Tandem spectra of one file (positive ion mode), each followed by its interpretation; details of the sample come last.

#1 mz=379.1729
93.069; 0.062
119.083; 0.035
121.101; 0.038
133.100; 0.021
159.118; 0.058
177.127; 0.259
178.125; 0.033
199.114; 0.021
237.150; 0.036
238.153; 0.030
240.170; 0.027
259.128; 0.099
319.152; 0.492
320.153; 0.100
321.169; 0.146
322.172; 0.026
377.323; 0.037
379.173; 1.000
Fragment formulas: 321.169 C18H25O5+, 259.128 C14H20NaO3+, 177.127 C12H17O+, 133.100 C10H13+, 121.101 C9H13+, 93.069 C7H9+. Ion C18H28NaO7+, likely [M+Na]+ of C18H28O7; structure open. It comes off at 3.5 min.

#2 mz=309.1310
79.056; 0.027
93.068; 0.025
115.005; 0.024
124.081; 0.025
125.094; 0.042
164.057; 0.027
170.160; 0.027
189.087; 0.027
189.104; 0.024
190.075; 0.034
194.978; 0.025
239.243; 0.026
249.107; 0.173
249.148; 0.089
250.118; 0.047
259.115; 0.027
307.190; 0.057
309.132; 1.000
Main product ions: 259.115 C10H20NaO6+, 249.107 C12H18NaO4+, 125.094 C6H14NaO+. Tentative composition C14H22NaO6+. It comes off at 3.5 min.

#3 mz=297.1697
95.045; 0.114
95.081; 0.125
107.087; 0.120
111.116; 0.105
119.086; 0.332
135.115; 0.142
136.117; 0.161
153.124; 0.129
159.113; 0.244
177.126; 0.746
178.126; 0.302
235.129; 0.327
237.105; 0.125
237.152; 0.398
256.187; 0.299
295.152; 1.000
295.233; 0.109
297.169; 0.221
Main product ions: 177.126 C12H17O+, 119.086 C9H11+. Ion C16H25O5+, likely [M+H]+ of C16H24O5; structure open. It comes off at 3.5 min.

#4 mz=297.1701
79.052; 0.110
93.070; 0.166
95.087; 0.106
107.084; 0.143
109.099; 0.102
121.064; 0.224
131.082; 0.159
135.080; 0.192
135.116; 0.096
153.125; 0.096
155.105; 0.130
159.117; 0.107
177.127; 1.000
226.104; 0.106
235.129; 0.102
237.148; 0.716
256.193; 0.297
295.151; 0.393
Fragments: 237.148 C14H21O3+, 177.127 C12H17O+. Ion C16H25O5+, likely [M+H]+ of C16H24O5; structure open. It comes off at 3.5 min.

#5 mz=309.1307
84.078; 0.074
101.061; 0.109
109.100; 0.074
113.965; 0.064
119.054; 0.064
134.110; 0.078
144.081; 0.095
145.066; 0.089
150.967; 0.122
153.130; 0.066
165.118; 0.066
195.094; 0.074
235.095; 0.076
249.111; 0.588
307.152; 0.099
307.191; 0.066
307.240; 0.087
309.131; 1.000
Tentative composition C14H22NaO6+. It comes off at 3.5 min.

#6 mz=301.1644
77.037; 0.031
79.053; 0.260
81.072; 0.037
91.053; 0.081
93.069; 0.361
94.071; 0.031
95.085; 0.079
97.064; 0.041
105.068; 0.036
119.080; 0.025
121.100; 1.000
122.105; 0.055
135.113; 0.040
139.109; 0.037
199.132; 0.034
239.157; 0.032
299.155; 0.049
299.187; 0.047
Fragment formulas: 121.100 C9H13+, 93.069 C7H9+. Ion C15H25O6+, likely [M+H]+ of C15H24O6; structure open. It comes off at 3.5 min.

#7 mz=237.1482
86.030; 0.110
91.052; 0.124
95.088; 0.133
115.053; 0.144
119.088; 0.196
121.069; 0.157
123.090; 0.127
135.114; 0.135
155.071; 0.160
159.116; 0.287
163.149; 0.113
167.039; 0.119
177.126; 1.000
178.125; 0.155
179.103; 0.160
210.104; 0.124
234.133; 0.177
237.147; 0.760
Assigned ions: 177.126 C12H17O+, 159.116 C12H15+, 115.053 C9H7+. Ion formula C14H21O3+; adduct and structure open. It comes off at 3.5 min.

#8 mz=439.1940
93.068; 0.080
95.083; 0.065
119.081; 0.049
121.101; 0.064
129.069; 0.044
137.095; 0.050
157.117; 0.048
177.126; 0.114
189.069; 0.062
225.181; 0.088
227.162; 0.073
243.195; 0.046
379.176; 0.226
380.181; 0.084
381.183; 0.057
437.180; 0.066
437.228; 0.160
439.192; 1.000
Tentative composition C20H32NaO9+. A better scan would help confirm this. It comes off at 3.5 min.

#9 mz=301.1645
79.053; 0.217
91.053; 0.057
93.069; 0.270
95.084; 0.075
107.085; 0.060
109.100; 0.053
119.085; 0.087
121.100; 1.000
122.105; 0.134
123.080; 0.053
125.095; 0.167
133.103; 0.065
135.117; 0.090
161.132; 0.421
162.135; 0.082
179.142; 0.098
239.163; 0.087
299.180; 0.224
Main product ions: 161.132 C12H17+, 121.100 C9H13+. Ion C15H25O6+, likely [M+H]+ of C15H24O6; structure open. It comes off at 3.6 min.

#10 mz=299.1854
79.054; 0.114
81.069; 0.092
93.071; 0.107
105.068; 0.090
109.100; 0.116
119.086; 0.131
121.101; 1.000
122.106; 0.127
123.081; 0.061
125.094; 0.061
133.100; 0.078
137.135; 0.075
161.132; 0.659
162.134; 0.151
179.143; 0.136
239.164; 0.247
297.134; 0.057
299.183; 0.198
Peaks explained: 161.132 C12H17+, 121.101 C9H13+. Ion C16H27O5+, likely [M+H]+ of C16H26O5; structure open. It comes off at 3.6 min.

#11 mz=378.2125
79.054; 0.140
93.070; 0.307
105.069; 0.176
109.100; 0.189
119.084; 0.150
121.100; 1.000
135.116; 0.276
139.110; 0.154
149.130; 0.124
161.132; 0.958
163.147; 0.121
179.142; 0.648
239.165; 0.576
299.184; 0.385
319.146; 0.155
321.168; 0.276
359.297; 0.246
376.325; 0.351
Ion C17H32NO8+, likely [M+NH4]+ of C17H28O8; structure open. Likely class: Carboxylic acids and derivatives. A better scan would help confirm this. It comes off at 3.6 min.
Ranked candidates for C17H28O8 [M+NH4]+: [5-acetyloxy-3,3-bis(2-acetyloxyethyl)pentyl] acetate, CC(=O)OCCC(CCOC(C)=O)(CCOC(C)=O)CCOC(C)=O, p=13%; 4,6,8-triacetyloxynonan-2-yl acetate, CC(=O)OC(C)CC(CC(CC(C)OC(C)=O)OC(C)=O)OC(C)=O, p=10%; [(2R,3R,4R,5S)-3,4,5-triacetyloxynonan-2-yl] acetate, CCCCC(OC(C)=O)C(OC(C)=O)C(OC(C)=O)C(C)OC(C)=O, p=5%; other, p=72%

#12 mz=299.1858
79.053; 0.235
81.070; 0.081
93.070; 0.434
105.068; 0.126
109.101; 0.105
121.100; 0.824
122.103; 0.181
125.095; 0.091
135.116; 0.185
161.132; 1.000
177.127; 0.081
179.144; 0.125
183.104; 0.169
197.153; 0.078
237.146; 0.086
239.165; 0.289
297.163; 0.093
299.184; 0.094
Fragment formulas: 161.132 C12H17+, 121.100 C9H13+, 93.070 C7H9+. Ion C16H27O5+, likely [M+H]+ of C16H26O5; structure open. It comes off at 3.6 min.
Ranked candidates for C16H26O5 [M+H]+: COC1OC(OC(C)=O)C23OCCC2C(C)CCC3C1C, p=21%; CC(=O)OCCCC(=O)C1(C)CC(OC(C)=O)CC1(C)C, p=17%; other, p=62%

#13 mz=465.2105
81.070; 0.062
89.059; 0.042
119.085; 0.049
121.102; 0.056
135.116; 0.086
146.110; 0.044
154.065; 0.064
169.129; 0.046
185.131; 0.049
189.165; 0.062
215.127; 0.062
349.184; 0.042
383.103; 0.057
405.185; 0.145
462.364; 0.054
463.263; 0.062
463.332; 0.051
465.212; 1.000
By mass alone: 135.116 C10H15+, 119.085 C9H11+, 89.059 C4H9O2+, 81.070 C6H9+. Often a marker: 89.059 (polyethylene glycol unit); isomers are possible. It comes off at 3.6 min.

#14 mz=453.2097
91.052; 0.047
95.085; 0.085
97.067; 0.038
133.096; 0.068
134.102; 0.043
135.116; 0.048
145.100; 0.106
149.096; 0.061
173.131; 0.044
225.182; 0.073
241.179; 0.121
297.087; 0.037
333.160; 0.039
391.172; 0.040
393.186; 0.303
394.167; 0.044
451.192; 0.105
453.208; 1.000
Assigned ions: 393.186 C19H30NaO7+, 241.179 C14H25O3+, 145.100 C11H13+, 95.085 C7H11+. Tentative composition C21H34NaO9+. It comes off at 3.6 min.
Ranked candidates for C21H34O9 [M+Na]+: CC(=O)OC1CC(C)(C)C(=C=CC(C)OC2OC(CO)C(O)C(O)C2O)C(C)(O)C1, p=10%; other, p=90%

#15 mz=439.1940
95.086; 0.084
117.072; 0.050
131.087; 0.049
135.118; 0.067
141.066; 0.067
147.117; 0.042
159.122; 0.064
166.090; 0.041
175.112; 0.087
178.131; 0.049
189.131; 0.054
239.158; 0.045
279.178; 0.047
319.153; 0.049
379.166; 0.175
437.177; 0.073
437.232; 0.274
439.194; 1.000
Tentative composition C20H32NaO9+. A better scan would help confirm this. It comes off at 3.6 min.

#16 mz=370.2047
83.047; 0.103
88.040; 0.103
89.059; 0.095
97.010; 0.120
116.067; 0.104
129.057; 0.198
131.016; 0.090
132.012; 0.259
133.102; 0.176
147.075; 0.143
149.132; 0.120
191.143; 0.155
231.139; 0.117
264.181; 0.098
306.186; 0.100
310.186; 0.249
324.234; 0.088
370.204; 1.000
Main product ions: 306.186 C18H28NOS+, 191.143 C13H19O+, 149.132 C11H17+, 131.016 C5H7O2S+, 97.010 C5H5S+, 88.040 C3H6NO2+. Tentative composition C19H32NO4S+. It comes off at 3.6 min.

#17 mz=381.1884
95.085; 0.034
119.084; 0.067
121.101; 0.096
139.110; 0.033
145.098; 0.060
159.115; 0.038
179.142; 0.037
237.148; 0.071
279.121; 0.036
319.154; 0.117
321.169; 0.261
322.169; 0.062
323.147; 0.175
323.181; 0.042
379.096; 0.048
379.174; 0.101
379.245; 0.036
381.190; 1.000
Candidate ion formulas, none certain: C18H30NaO7+ 0.08. By mass alone: 121.101 C9H13+, 119.084 C9H11+, 95.085 C7H11+. It comes off at 3.7 min.

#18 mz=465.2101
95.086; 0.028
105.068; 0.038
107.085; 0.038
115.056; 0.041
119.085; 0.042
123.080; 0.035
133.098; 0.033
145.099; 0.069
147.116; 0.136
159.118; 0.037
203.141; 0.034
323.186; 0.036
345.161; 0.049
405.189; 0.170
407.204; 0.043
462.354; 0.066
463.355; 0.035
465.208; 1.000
Ion C22H34NaO9+, likely [M+Na]+ of C22H34O9; structure open. A better scan would help confirm this. It comes off at 3.7 min.

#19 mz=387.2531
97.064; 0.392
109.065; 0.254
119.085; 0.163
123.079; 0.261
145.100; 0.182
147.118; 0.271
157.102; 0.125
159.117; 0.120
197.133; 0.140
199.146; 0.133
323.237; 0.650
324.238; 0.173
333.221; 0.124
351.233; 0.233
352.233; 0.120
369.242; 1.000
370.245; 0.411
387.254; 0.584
Mass differences fit H2O to 369.242, 3 H2O to 333.221, CH2O2 + H2O to 323.237. By mass alone: 119.085 C9H11+, 109.065 C7H9O+. It comes off at 3.7 min.

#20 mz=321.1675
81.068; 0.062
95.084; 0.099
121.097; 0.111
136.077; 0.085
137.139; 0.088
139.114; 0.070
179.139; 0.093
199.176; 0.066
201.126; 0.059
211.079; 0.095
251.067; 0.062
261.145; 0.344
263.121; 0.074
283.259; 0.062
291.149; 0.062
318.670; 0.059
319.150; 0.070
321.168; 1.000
Fragments: 261.145 C14H22NaO3+, 179.139 C10H20NaO+. Tentative composition C16H26NaO5+. It comes off at 3.7 min.

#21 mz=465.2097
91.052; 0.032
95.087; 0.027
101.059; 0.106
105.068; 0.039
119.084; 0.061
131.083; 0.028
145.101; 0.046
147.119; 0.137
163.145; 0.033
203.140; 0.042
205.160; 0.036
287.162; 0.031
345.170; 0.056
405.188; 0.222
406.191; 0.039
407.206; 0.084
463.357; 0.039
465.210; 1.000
Peaks explained: 407.206 C22H31O7+, 345.170 C20H25O5+, 203.140 C12H20NaO+, 145.101 C11H13+, 101.059 C5H9O2+. Tentative composition C22H34NaO9+. It comes off at 3.7 min.

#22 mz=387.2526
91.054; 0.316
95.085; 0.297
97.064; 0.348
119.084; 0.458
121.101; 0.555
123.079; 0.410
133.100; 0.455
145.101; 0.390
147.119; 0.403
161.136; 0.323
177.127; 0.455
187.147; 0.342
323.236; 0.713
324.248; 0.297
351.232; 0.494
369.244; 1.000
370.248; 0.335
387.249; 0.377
Assigned ions: 351.232 C24H31O2+, 323.236 C23H31O+, 177.127 C12H17O+, 133.100 C10H13+, 123.079 C8H11O+, 121.101 C9H13+. Ion C24H35O4+, likely [M+H]+ of C24H34O4; structure open. It comes off at 3.7 min.
Ranked candidates for C24H34O4 [M+H]+: 3,12-Dioxochol-4-en-24-oic Acid, CC(CCC(=O)O)C1CCC2C3CCC4=CC(=O)CCC4(C)C3CC(=O)C12C, p=28%; other, p=72%

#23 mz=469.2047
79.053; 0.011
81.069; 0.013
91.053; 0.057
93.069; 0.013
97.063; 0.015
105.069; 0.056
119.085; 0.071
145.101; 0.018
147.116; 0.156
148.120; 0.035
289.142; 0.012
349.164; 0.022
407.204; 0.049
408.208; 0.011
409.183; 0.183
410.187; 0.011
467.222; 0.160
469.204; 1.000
Tentative composition C21H34NaO10+. Another ion of the same compound would help confirm this. It comes off at 3.8 min.

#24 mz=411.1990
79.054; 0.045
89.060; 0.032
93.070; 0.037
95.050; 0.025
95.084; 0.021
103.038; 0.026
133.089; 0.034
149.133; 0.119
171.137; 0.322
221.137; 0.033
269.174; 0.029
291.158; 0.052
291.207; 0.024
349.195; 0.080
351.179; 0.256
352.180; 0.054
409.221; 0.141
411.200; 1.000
Peaks explained: 349.195 C18H30NaO5+, 291.158 C17H23O4+, 171.137 C10H19O2+, 79.054 C6H7+. Tentative composition C19H32NaO8+. It comes off at 4.0 min.

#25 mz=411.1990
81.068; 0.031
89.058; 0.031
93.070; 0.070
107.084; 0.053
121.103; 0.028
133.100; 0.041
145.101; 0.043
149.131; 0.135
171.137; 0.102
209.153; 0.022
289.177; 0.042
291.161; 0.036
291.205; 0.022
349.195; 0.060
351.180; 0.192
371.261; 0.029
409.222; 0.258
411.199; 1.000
Fragments: 351.180 C19H27O6+, 171.137 C10H19O2+, 149.131 C11H17+, 93.070 C7H9+. Ion C19H32NaO8+, likely [M+Na]+ of C19H32O8; structure open. It comes off at 4.0 min.

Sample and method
Source: Homo sapiens
Instrument: maXis
Material: feces (swab extract)
Extract: 90% ethanol
Project: AMG 500 09202016
Repository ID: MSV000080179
